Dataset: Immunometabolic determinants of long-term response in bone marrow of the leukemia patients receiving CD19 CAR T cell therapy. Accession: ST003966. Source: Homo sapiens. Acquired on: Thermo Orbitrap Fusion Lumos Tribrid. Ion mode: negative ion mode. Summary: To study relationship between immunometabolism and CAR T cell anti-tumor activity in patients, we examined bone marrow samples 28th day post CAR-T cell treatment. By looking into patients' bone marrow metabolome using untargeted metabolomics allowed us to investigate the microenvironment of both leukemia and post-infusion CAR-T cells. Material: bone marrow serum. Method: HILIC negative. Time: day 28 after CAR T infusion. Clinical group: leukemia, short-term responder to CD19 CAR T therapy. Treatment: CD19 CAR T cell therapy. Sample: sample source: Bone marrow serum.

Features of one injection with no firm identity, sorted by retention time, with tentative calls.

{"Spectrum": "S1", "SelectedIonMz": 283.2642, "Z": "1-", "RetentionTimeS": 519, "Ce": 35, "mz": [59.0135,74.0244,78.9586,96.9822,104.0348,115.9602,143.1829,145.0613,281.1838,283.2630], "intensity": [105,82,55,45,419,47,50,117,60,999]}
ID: The ion is C18H35O2-.

{"Spectrum": "S2", "SelectedIonMz": 112.9856, "Z": "1-", "RetentionTimeS": 520, "Ce": 35, "mz": [40.0189,68.9954], "intensity": [28,999], "label": ["","CF3- loss of CO2"]}
ID: Tentatively Trifluoroacetic acid, O=C(O)C(F)(F)F or a related isomer (C2HF3O2, [M-H]-). Likely class: Carboxylic acids and derivatives. Confidence 0.52.
Ranked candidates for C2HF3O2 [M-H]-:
- 0.49 Trifluoroacetic acid, O=C(O)C(F)(F)F
- 0.51 none of these

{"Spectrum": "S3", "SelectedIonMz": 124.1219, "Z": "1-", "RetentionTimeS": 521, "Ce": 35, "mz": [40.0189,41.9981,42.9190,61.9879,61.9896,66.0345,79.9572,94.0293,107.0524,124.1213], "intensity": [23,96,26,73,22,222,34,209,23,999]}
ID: Not annotated.

{"Spectrum": "S4", "SelectedIonMz": 104.0353, "Z": "1-", "RetentionTimeS": 521, "Ce": 35, "mz": [41.9981,74.0243,104.0348], "intensity": [43,999,137], "label": ["CNO- loss of C2H6O2","C2H4NO2- loss of CH2O","C3H6NO3- precursor"]}
ID: [M-H]- of C3H7NO3; best candidate, uncertain: SERINE, NC(CO)C(=O)O. Likely class: Carboxylic acids and derivatives. Confidence 0.66.
Ranked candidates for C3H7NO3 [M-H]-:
- 0.66 SERINE, NC(CO)C(=O)O
- 0.34 none of these

{"Spectrum": "S5", "SelectedIonMz": 174.0883, "Z": "1-", "RetentionTimeS": 521, "Ce": 35, "mz": [41.9981,59.0134,68.9953,72.0451,73.0403,76.9696,88.0399,101.0715,131.0820,132.0791,132.0853,145.0612,154.9467,156.9432,156.9505], "intensity": [74,58,71,36,92,62,999,63,128,62,454,272,105,131,27], "label": ["CNO- loss of C5H12N2O2","C2H3O2- loss of C4H9N3O","","","C2H5N2O- loss of C4H7NO2","","C3H6NO2- loss of C3H6N2O","C4H9N2O- loss of C2H3NO2","C5H11N2O2- loss of HNCO","","","C5H9N2O3- loss of CH3N","","",""]}
ID: C6H12N3O3-; most likely C6H13N3O3 as [M-H]-. No structure assigned. Likely class: Carboxylic acids and derivatives. Confidence 0.88.
Ranked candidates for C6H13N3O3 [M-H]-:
- 0.23 2-[[(2R)-2,3-diaminopropanoyl]amino]propanoic acid, CC(NC(=O)C(N)CN)C(=O)O
- 0.09 Citrulline, NC(=O)NCCCC(N)C(=O)O
- 0.68 none of these

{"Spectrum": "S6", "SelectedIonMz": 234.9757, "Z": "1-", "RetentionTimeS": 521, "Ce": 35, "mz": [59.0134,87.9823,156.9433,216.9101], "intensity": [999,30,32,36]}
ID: Formula candidates: C6H4ClN2O6- (56% of fragment height). By mass alone: 59.0134 C2H3O2-.

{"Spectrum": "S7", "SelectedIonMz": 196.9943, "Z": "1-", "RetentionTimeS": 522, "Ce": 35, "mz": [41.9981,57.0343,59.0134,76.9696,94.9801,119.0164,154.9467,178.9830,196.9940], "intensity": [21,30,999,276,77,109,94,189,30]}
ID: Formula candidates: C5H9O4S2- (83% of fragment height). The first would be C5H10O4S2 as [M-H]-. Assuming C5H9O4S2-: main product ions: 178.9830 C5H7O3S2-, 154.9467 C2H3O4S2-, 119.0164 C4H7O2S-, 94.9801 CH3O3S-, 76.9696 CHO2S-, 59.0134 C2H3O2-. Losses from the precursor: H2O to 178.9830.

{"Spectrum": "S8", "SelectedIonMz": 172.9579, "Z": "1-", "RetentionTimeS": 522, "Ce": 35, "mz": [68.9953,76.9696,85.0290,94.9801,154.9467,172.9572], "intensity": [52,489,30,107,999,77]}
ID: Reads as inorganic or metal-containing ion. Confidence 0.80.

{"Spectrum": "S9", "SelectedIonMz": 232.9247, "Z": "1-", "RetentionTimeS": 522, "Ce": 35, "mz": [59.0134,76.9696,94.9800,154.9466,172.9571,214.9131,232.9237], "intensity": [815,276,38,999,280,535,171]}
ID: Reads as inorganic or metal-containing ion. Confidence 0.80.

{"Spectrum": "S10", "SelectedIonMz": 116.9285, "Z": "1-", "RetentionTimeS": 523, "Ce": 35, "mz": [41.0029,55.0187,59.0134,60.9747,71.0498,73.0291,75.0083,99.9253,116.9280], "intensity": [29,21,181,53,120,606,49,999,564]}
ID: Not annotated.

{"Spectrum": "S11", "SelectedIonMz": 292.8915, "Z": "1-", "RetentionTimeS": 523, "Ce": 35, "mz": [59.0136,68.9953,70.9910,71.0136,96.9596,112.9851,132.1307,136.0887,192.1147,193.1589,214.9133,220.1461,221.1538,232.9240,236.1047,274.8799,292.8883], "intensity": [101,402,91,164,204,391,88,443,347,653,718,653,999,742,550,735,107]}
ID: Losses from the precursor: H2O to 274.8799. By mass alone: 71.0136 C3H3O2-, 59.0136 C2H3O2-. The spectrum may be mixed.

{"Spectrum": "S12", "SelectedIonMz": 195.0510, "Z": "1-", "RetentionTimeS": 524, "Ce": 35, "mz": [48.0017,57.0343,59.0134,60.0530,61.0592,68.9954,70.0184,71.0134,71.0154,75.0083,76.9696,87.0085,88.0147,88.0479,89.0209,99.0084,101.0015,111.0086,112.0147,112.9850,113.0209,114.0271,116.9282,129.0188,135.8450,176.8945,176.9285,192.1763,195.0505], "intensity": [33,64,833,48,36,999,34,117,30,873,124,66,44,79,132,58,166,53,33,256,134,49,76,65,31,33,75,30,55], "label": ["","C3H5O- loss of C3H6O6","C2H3O2- loss of C4H8O5","","","","","C3H3O2- loss of C3H8O5","","C2H3O3- loss of C4H8O4","","C3H3O3- loss of C3H8O4","","","","C4H3O3- loss of C2H8O4","","C5H3O3- loss of CH8O4","","","","","","C5H5O4- loss of CH6O3","","","","","C6H11O7- precursor"]}
ID: The ion is C6H11O7-. Confidence 1.00. The spectrum may be mixed.

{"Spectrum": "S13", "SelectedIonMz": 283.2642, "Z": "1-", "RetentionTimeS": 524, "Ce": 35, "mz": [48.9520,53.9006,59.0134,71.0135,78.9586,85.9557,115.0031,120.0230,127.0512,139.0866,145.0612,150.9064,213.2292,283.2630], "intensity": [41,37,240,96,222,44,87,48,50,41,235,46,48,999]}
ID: The ion is C18H35O2-.

{"Spectrum": "S14", "SelectedIonMz": 112.9856, "Z": "1-", "RetentionTimeS": 524, "Ce": 35, "mz": [40.0189,68.9954], "intensity": [27,999], "label": ["","CF3- loss of CO2"]}
ID: Tentatively Trifluoroacetic acid, O=C(O)C(F)(F)F or a related isomer (C2HF3O2, [M-H]-). Likely class: Carboxylic acids and derivatives. Confidence 0.52.
Ranked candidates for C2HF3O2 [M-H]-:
- 0.49 Trifluoroacetic acid, O=C(O)C(F)(F)F
- 0.51 none of these

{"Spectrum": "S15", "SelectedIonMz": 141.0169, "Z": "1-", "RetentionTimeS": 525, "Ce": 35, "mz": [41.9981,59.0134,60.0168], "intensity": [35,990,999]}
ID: Ion formula probably C4H6NaO4-. This ion alone may not settle the call. Much of the strong signal is not assigned to this ion.

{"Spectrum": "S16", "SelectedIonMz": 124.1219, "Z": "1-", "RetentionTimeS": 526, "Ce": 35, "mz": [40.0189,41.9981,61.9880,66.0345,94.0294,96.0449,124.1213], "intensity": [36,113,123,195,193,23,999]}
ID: Unassigned.
